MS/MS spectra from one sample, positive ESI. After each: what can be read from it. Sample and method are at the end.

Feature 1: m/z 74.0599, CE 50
Main peaks [above 15% of base peak]: m/z 56.049 [C3H6N+] 57.033 [C3H5O+] 74.060 [precursor]
Other peaks [below 15%]: m/z 40.627 46.065 48.610 51.870 62.183
-> Likely formula C3H7NO ([M+H]+, ion C3H8NO+). (p = 0.89). Eluted at 601 s.
Structure candidates for C3H7NO [M+H]+, most likely first: Aminoacetone, CC(=O)CN 0.39 | Propanamide, CCC(N)=O 0.09 | 2-aminoprop-2-en-1-ol, C=C(N)CO 0.03 | other 0.49

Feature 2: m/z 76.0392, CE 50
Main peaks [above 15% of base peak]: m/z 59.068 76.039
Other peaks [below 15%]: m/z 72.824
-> Ion formula probably C2H6NO2+. This scan alone may not settle the call. Eluted at 602 s.

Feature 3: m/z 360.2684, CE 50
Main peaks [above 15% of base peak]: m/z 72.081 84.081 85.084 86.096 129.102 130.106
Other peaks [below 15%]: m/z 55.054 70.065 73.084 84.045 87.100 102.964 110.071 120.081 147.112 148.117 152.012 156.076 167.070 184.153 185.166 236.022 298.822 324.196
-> Likely formula C17H34N4O4 ([M+H]+, ion C17H35N4O4+). The selected precursor is its M+1 isotope peak. (p = 0.84). Eluted at 601 s.

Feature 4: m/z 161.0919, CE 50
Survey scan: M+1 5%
Main peaks [above 15% of base peak]: m/z 44.049 [C2H6N+]
Other peaks [below 15%]: m/z 59.114 63.573 63.733 90.055 [C3H8NO2+] 134.886 150.290 157.215
-> Likely formula C6H12N2O3 ([M+H]+, ion C6H13N2O3+). (p = 0.83). Eluted at 602 s.
Structure candidates for C6H12N2O3 [M+H]+, most likely first: Daminozide, CN(C)NC(=O)CCC(=O)O 0.34 | other 0.66

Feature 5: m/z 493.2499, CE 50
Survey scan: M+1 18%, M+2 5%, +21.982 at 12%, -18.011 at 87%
Main peaks [above 15% of base peak]: m/z 70.065 [C4H8N+] 72.081 [C4H10N+] 84.081 [C5H10N+] 139.929 450.510 451.844
-> Likely formula C10H18N2O5 ([2M+H]+, ion C20H37N4O10+). Class: Carboxylic acids and derivatives. This ion alone may not settle the call. (p = 0.87). Eluted at 600 s.

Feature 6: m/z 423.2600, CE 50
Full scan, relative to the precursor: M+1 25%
Main peaks [above 15% of base peak]: m/z 84.081 [C5H10N+] 129.102 [C6H13N2O+] 136.076 [C8H10NO+]
Other peaks [below 15%]: m/z 56.049 86.096 91.054 101.107 119.049 121.064 202.123 247.144 274.155 275.139 292.167 295.166 423.262 [precursor]
-> Likely formula C21H34N4O5 ([M+H]+, ion C21H35N4O5+). Class: Polypeptides. (p = 1.00). Eluted at 600 s.
Structure candidates for C21H34N4O5 [M+H]+, most likely first: Lys-Tyr-Leu, CC(C)CC(NC(=O)C(Cc1ccc(O)cc1)NC(=O)C(N)CCCCN)C(=O)O 0.30 | Lys-Tyr-Ile, CCC(C)C(NC(=O)C(Cc1ccc(O)cc1)NC(=O)C(N)CCCCN)C(=O)O 0.14 | other 0.56

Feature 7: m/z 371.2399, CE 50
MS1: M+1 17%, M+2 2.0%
Main peaks [above 15% of base peak]: m/z 70.065 [C4H8N+] 175.119 [C6H15N4O2+] 371.240 [precursor]
Other peaks [below 15%]: m/z 60.056 72.081 [C4H10N+] 110.071 112.087 114.102 115.086 116.070 [C5H10NO2+] 130.098 142.097 158.092 [C6H12N3O2+] 169.133 [C9H17N2O+] 197.129 [C10H17N2O2+] 214.155 255.145 257.161 274.188 284.172 353.229 354.213 [C16H28N5O4+]
-> Tentatively prolylvalylarginine, CC(C)C(NC(=O)C1CCCN1)C(=O)NC(CCCN=C(N)N)C(=O)O or a related isomer (C16H30N6O4, [M+H]+). Class: Polypeptides. (p = 0.66). Eluted at 601 s.
Structure candidates for C16H30N6O4 [M+H]+, most likely first: prolylvalylarginine, CC(C)C(NC(=O)C1CCCN1)C(=O)NC(CCCN=C(N)N)C(=O)O 0.66 | other 0.34

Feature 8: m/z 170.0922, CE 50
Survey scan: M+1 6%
Main peaks [above 15% of base peak]: m/z 83.060 [C4H7N2+] 124.087 [C6H10N3+]
Other peaks [below 15%]: m/z 41.978 56.050 68.049 96.068 97.076 [C5H9N2+] 109.076 [C6H9N2+] 116.128 116.141 125.072 170.093 [precursor]
-> Likely 1-Methyl-L-histidine, Cn1cnc(CC(N)C(=O)O)c1 (C7H11N3O2, [M+H]+). Class: Carboxylic acids and derivatives. (p = 0.88). Eluted at 602 s.
Structure candidates for C7H11N3O2 [M+H]+, most likely first: 1-Methyl-L-histidine, Cn1cnc(CC(N)C(=O)O)c1 0.88 | other 0.12

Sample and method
MS platform: Thermo Orbitrap Exploris 240
Run type: pooled QC
Sample: material: Bacterial cells
Study: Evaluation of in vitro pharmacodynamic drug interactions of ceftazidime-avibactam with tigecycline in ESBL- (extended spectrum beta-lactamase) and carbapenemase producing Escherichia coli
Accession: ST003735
